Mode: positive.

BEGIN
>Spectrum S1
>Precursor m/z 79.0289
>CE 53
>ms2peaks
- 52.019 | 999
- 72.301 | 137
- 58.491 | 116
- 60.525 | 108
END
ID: Likely formula C4H2N2 ([M+H]+, ion C4H3N2+). A better scan would help confirm this. tR 22.5 min.
Peaks:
52.019 C3H2N+ loss of HCN

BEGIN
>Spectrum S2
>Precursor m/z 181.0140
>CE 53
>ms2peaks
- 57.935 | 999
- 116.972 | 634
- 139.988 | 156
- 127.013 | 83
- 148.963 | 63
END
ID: Reads as inorganic or metal-containing ion. tR 22.5 min.

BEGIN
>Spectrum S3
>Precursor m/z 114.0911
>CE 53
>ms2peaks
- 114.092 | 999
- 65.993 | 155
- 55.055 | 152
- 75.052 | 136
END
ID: Ion formula probably C6H12NO+. The spectrum may be mixed. tR 22.6 min.

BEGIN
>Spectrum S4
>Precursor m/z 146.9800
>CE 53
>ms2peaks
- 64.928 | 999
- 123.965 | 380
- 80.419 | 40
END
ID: Reads as inorganic or metal-containing ion. A better scan would help confirm this. tR 22.7 min.

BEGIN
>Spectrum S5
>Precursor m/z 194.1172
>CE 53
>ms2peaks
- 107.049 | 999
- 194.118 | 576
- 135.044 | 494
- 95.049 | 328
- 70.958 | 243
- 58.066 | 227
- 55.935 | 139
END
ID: Precursor loses C3H9N to 135.044. tR 22.6 min.

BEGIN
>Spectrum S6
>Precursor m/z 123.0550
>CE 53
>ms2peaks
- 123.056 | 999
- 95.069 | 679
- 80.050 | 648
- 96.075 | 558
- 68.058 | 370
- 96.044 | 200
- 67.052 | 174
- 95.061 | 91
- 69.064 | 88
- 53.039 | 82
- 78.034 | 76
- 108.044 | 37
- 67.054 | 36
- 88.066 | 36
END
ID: The ion is C6H7N2O+. The spectrum may be mixed. tR 22.5 min.

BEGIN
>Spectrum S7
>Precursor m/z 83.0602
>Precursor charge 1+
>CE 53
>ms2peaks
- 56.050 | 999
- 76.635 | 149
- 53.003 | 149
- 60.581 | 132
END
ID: Likely formula C4H6N2 ([M+H]+, ion C4H7N2+). tR 22.6 min.
Candidates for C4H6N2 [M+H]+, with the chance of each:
Fomepizole, Cc1cn[nH]c1, p=0.38
4-methylimidazole, Cc1cnc[nH]1, p=0.09
not listed, p=0.53
Peaks:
56.050 C3H6N+ loss of HCN

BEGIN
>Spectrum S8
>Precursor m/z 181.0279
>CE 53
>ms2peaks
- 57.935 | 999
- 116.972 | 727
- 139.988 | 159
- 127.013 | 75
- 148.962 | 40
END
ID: Reads as inorganic or metal-containing ion. The spectrum may be mixed. tR 22.5 min.

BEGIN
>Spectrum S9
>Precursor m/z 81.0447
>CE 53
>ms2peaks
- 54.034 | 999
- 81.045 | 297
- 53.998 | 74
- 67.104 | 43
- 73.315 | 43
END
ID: Likely formula C4H4N2 ([M+H]+, ion C4H5N2+). tR 22.7 min.
Candidates, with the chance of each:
Pyrimidine, c1cncnc1 as [M+H]+, p=0.18
1H-imidazol-5-ylmethanol, OCc1cnc[nH]1 as [M+H-H2O]+, p=0.07
Pyrazine, c1cnccn1 as [M+H]+, p=0.03
not listed, p=0.72
Peaks:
54.034 C3H4N+ loss of HCN
81.045 C4H5N2+ (precursor)

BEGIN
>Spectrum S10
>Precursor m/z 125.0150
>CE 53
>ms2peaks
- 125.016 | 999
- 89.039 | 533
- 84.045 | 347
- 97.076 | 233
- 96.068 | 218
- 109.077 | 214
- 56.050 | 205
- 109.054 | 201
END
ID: The ion is C7H6Cl+. May be an in-source fragment. tR 22.5 min.

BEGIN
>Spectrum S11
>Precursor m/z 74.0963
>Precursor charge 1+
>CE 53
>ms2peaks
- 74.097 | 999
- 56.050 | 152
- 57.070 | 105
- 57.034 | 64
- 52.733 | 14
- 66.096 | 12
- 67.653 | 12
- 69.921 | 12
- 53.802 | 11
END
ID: The ion is C4H12N+. tR 22.6 min.

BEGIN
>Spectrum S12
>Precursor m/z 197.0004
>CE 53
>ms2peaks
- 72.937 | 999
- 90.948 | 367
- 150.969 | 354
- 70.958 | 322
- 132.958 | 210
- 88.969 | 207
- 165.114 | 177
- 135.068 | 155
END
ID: Reads as inorganic or metal-containing ion. tR 22.6 min.

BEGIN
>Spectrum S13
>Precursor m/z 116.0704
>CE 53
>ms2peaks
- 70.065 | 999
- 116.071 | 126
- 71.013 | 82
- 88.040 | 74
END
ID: Tentatively Proline, O=C(O)C1CCCN1 (C5H9NO2, [M+H]+). Class: Carboxylic acids and derivatives. tR 22.6 min.
Candidates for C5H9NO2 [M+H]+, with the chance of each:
Proline, O=C(O)C1CCCN1, p=0.59
not listed, p=0.41
Peaks:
70.065 C4H8N+ loss of CH2O2
71.013 C3H3O2+ loss of C2H7N
88.040 C3H6NO2+ loss of C2H4
116.071 C5H10NO2+ (precursor)

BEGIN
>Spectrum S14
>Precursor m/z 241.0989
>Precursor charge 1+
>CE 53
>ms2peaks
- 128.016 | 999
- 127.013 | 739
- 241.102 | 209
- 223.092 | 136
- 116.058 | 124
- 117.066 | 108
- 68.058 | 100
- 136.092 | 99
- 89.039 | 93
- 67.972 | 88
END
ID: Unassigned. tR 22.5 min.

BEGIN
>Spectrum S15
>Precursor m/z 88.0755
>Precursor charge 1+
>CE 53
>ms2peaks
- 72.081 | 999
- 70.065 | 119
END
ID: Likely formula C4H9NO ([M+H]+, ion C4H10NO+). tR 22.5 min.

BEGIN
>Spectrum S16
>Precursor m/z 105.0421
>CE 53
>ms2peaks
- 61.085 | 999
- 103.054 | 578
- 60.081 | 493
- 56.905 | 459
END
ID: The ion is C4H6N2Na+. Another ion of the same compound would help confirm this. tR 22.5 min.

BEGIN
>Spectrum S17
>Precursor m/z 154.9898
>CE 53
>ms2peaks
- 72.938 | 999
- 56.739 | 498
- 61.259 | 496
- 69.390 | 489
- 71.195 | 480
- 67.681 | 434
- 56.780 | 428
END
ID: Reads as inorganic or metal-containing ion. A better scan would help confirm this. tR 22.6 min.

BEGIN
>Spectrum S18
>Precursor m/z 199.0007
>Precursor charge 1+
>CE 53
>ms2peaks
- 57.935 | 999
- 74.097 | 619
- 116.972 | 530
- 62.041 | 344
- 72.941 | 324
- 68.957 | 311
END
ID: Reads as inorganic or metal-containing ion. tR 22.5 min.

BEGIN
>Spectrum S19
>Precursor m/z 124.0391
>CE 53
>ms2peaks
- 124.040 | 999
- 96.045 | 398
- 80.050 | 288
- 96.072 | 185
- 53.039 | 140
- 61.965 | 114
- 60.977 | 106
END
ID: Tentatively nicotinic acid, O=C(O)c1cccnc1 (C6H5NO2, [M+H]+). The spectrum may be mixed. tR 22.6 min.
Candidates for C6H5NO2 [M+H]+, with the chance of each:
nicotinic acid, O=C(O)c1cccnc1, p=0.56
Isonicotinic acid, O=C(O)c1ccncc1, p=0.21
not listed, p=0.23
Peaks:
53.039 C4H5+ loss of C2HNO2
80.050 C5H6N+ loss of CO2
96.045 C5H6NO+ loss of CO
124.040 C6H6NO2+ (precursor)

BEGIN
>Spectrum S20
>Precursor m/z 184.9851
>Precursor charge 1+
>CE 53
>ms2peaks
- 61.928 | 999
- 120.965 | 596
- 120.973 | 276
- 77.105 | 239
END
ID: Reads as inorganic or metal-containing ion. tR 22.5 min.

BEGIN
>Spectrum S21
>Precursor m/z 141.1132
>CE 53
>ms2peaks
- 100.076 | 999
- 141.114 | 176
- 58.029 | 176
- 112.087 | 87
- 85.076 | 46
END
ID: Ion formula probably C6H13N4+. Much of the strong signal is not assigned to this ion. tR 22.6 min.

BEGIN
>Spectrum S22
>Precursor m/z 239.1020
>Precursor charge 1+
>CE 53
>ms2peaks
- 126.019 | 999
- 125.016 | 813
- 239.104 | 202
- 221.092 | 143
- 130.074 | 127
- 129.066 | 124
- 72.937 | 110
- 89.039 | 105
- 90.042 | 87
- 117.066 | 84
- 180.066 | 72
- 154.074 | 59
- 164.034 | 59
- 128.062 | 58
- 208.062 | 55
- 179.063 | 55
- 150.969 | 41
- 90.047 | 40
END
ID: The ion is C13H17ClNO+. What was isolated is the M+1 isotope of that ion. tR 22.7 min.

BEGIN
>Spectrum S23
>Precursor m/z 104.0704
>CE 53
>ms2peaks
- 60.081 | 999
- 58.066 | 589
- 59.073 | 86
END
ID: Likely formula C4H9NO2 ([M+H]+, ion C4H10NO2+). The spectrum may be mixed. tR 22.6 min.
Peaks:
58.066 C3H8N+ loss of CH2O2
60.081 C3H10N+ loss of CO2

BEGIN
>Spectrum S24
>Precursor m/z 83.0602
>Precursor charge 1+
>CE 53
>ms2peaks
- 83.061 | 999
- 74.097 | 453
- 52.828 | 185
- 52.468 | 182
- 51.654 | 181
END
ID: The ion is C4H7N2+. A better scan would help confirm this. tR 22.6 min.

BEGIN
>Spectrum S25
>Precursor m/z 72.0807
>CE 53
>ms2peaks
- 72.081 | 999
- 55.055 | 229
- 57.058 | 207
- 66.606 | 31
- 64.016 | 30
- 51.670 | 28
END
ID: Likely formula C4H9N ([M+H]+, ion C4H10N+). tR 22.5 min.
Candidates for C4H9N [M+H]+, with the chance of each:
Pyrrolidine, C1CCNC1, p=0.14
not listed, p=0.86
Peaks:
55.055 C4H7+ loss of NH3
72.081 C4H10N+ (precursor)

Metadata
Organism or sample type: Rattus norvegicus
Mass spectrometer: Thermo Q Exactive Orbitrap
Time: 3 weeks treatment
Material: serum
Treatment: vehicle (saline)
Health: control (group housed)
Sample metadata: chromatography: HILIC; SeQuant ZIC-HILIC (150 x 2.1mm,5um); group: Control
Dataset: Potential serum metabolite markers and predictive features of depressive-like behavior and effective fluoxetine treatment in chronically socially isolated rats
